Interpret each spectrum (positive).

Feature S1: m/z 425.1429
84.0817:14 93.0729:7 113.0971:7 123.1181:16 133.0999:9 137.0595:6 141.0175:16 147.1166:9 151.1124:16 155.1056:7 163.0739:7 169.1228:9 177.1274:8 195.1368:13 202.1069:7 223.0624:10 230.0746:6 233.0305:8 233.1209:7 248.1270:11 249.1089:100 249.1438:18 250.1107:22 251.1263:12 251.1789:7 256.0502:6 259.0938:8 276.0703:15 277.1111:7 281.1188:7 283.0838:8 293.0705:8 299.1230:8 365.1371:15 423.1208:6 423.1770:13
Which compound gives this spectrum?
By mass alone: 169.1228 C10H17O2+, 151.1124 C10H15O+, 147.1166 C11H15+. Ranked ion formulas (unconfirmed): C14H26N4O9P+ (score 0.08, explains 76%). Elutes at 190 s.

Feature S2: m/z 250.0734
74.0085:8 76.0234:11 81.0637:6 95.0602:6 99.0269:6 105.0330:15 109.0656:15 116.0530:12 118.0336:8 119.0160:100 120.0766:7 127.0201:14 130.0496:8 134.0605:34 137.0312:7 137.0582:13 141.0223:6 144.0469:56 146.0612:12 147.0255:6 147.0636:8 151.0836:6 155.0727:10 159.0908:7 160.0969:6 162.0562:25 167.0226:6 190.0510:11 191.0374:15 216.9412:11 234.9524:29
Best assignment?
Likely formula C9H15NO5S ([M+H]+, ion C9H16NO5S+). Likely class: Carboxylic acids and derivatives. A better scan would help confirm this. Elutes at 76 s.
Candidates for C9H15NO5S [M+H]+, with the chance of each: CC(=O)NC(CSCC(C)C(=O)O)C(=O)O, p=21%; 2-(2-acetamido-2-carboxyethyl)sulfanylbutanoic acid, CCC(SCC(NC(C)=O)C(=O)O)C(=O)O, p=3%; something else, p=76%
Peak assignments: 191.0374: C7H11O4S+; 160.0969: C7H14NO3+; 141.0223: C3H9O4S+; 134.0605: C8H8NO+; 130.0496: C5H8NO3+; 119.0160: C4H7O2S+; 116.0530: C5H10NS+; 109.0656: C7H9O+; 105.0330: C7H5O+; 99.0269: C5H7S+

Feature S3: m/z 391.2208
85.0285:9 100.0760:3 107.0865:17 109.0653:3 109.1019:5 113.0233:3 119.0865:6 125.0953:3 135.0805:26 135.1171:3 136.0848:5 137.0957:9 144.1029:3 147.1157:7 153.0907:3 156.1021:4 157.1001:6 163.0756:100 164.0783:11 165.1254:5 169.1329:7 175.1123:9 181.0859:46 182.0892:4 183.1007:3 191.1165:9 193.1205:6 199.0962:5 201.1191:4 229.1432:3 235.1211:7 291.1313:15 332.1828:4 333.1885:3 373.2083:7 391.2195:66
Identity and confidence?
Ion formula probably C19H32N2NaO5+. Another ion of the same compound would help confirm this. Elutes at 191 s.
Peak assignments: 391.2195: C19H32N2NaO5+ (precursor); 291.1313: C13H20N2NaO4+; 199.0962: C10H15O4+; 193.1205: C10H18NaO2+; 191.1165: C9H16N2NaO+; 181.0859: C10H13O3+; 175.1123: C12H15O+; 169.1329: C9H17N2O+; 165.1254: C9H18NaO+; 163.0756: C10H11O2+; 156.1021: C8H14NO2+; 137.0957: C9H13O+; 135.0805: C9H11O+; 119.0865: C9H11+; 109.1019: C8H13+; 107.0865: C8H11+; 85.0285: C4H5O2+

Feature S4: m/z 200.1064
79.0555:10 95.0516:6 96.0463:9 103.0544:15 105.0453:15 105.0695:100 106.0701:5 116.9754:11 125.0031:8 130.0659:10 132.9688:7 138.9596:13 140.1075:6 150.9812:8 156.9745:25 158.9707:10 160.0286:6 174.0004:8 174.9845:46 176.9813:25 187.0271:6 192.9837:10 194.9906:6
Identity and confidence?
Ion formula probably C13H14NO+. The call may need more than this one scan. Elutes at 149 s.

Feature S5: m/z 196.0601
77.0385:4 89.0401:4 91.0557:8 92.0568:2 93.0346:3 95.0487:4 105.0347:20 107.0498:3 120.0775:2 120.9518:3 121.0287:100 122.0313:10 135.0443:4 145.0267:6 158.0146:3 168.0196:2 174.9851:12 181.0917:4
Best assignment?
The ion is C9H10NO4+. A better scan would help confirm this. Elutes at 159 s.
Peak assignments: 135.0443: C8H7O2+; 121.0287: C7H5O2+; 77.0385: C6H5+

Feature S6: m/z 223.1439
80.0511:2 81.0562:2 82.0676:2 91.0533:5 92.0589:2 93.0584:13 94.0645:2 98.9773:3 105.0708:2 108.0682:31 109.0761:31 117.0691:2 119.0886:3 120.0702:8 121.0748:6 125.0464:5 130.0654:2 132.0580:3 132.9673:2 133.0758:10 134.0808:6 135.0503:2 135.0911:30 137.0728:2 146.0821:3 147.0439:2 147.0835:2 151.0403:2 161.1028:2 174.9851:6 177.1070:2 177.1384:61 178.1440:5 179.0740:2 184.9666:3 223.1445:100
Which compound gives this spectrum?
Ion formula probably C12H19N2O2+. The call may need more than this one scan. Elutes at 176 s.
Peak assignments: 223.1445: C12H19N2O2+ (precursor); 177.1384: C11H17N2+; 135.0911: C8H11N2+; 133.0758: C8H9N2+; 109.0761: C6H9N2+; 108.0682: C6H8N2+•; 91.0533: C7H7+

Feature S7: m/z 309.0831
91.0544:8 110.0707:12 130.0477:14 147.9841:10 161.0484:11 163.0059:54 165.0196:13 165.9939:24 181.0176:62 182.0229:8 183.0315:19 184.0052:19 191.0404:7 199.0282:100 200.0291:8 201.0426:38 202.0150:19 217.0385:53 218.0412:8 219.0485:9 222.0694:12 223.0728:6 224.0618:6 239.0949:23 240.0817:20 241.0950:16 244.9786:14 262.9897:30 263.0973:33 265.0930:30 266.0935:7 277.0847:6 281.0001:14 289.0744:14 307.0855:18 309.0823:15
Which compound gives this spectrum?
Reads as calcium adduct ion (CaC14H21O3S+). Elutes at 121 s.

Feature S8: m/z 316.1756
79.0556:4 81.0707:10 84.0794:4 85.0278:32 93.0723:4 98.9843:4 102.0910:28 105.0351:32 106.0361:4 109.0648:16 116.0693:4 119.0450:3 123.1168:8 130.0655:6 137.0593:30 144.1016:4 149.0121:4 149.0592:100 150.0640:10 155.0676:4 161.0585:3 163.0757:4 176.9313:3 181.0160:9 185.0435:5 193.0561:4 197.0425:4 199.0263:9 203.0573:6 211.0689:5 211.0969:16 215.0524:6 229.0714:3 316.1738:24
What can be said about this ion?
A weak lead: CAR 8:2;O2, C15H25NO6, [M+H]+. Elutes at 137 s.
Peak assignments: 316.1738: C15H26NO6+ (precursor); 211.0969: C11H15O4+; 149.0592: C9H9O2+; 137.0593: C8H9O2+; 130.0655: C9H8N+; 123.1168: C9H15+; 109.0648: C7H9O+; 102.0910: C5H12NO+; 85.0278: C4H5O2+; 81.0707: C6H9+

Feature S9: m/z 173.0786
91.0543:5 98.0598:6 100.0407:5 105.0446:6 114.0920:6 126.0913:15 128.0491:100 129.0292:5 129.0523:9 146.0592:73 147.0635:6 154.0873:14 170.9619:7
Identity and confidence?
By mass alone: 105.0446 C6H5N2+. Elutes at 75 s.

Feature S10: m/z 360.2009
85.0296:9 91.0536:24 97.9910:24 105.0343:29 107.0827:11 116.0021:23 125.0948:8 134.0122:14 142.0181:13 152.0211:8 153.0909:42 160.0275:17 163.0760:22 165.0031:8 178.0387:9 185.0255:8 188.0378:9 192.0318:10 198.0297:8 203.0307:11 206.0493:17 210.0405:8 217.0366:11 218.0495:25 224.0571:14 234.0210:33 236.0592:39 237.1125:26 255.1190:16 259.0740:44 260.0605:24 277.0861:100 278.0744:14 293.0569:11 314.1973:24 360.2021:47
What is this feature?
Reads as calcium adduct ion (CaC17H36O3S+). Elutes at 114 s.

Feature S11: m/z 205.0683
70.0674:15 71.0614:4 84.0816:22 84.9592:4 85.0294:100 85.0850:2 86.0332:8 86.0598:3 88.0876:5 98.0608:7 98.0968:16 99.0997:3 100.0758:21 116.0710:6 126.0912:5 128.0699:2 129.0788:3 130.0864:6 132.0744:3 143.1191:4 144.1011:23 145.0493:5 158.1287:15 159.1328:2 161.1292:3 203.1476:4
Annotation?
By mass alone: 100.0758 C5H10NO+. Elutes at 20 s.

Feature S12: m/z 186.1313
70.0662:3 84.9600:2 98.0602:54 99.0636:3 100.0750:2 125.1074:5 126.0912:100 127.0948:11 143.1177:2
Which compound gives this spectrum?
[M+H]+ of C9H16N2O2; best candidate, uncertain: N-[3-(2-oxopyrrolidin-1-yl)propyl]acetamide, CC(=O)NCCCN1CCCC1=O. Likely class: Pyrrolidines. What was isolated is the M+1 isotope of that ion. Elutes at 42 s.

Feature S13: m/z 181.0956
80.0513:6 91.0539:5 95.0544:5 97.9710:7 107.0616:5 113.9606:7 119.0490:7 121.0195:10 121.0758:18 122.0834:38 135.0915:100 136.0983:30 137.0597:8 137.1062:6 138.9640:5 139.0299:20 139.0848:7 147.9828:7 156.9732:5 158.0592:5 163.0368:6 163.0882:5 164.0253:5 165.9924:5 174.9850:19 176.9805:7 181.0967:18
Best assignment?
Mass differences fit C2H4O2 to 121.0758. By mass alone: 135.0915 C8H11N2+, 121.0758 C7H9N2+. Elutes at 140 s.

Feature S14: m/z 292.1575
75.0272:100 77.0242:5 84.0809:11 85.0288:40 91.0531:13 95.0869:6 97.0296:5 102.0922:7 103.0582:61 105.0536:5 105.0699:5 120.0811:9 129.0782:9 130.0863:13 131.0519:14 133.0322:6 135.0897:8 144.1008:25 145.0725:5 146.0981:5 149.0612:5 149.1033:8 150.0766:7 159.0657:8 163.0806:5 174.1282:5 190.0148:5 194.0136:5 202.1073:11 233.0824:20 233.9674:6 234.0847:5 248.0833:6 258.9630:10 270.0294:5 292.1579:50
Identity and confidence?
Ion formula probably C13H26NO4S+. Elutes at 161 s.
Peak assignments: 292.1579: C13H26NO4S+ (precursor); 202.1073: C9H16NO4+; 174.1282: C12H16N+; 159.0657: C7H11O4+; 150.0766: C5H12NO4+; 133.0322: C5H9O2S+; 131.0519: C6H11OS+; 130.0863: C6H12NO2+; 120.0811: C8H10N+; 105.0699: C8H9+; 103.0582: C5H11S+; 102.0922: C5H12NO+; 85.0288: C4H5O2+; 84.0809: C5H10N+; 77.0242: C2H5O3+; 75.0272: C3H7S+

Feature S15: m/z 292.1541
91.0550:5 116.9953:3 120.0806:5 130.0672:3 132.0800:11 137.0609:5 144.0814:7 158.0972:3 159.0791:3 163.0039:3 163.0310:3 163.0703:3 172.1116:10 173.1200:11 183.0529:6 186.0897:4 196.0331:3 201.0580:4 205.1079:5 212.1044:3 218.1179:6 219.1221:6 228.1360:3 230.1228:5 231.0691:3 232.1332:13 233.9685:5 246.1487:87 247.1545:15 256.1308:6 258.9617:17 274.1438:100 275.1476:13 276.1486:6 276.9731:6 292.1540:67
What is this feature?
Likely formula C16H21NO4 ([M+H]+, ion C16H22NO4+). Elutes at 141 s.
Candidates for C16H21NO4 [M+H]+, with the chance of each: O=C1CC2CC3C(=O)C4(O)N5CCCC13C4(C2)C(O)CC5, p=20%; O=C1C=C2C(O)(CCCN3CCC4=CCC(O)CC423)CO1, p=4%; something else, p=76%
Peak assignments: 292.1540: C16H22NO4+ (precursor); 274.1438: C16H20NO3+; 246.1487: C15H20NO2+; 232.1332: C14H18NO2+; 218.1179: C13H16NO2+; 173.1200: C12H15N+•; 172.1116: C12H14N+; 144.0814: C10H10N+; 132.0800: C9H10N+; 120.0806: C8H10N+; 91.0550: C7H7+

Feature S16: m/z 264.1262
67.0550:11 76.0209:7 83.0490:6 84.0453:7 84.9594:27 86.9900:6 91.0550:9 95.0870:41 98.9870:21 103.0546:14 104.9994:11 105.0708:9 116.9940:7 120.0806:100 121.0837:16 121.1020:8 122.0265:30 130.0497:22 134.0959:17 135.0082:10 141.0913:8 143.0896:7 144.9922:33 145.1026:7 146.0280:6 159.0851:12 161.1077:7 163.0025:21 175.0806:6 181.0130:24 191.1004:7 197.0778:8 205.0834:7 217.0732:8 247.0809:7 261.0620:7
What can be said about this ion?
The ion is C11H22NO4S+. A better scan would help confirm this. Elutes at 193 s.

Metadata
Organism: Homo sapiens
Acquired on: impact
Material: Urine
Method: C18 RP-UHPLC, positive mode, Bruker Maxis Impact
Clinical group: non-type 1 diabetes
Title: SEED - Disease-associated microbial species, for disease diagnosis and preventionof Type I diabetes
MassIVE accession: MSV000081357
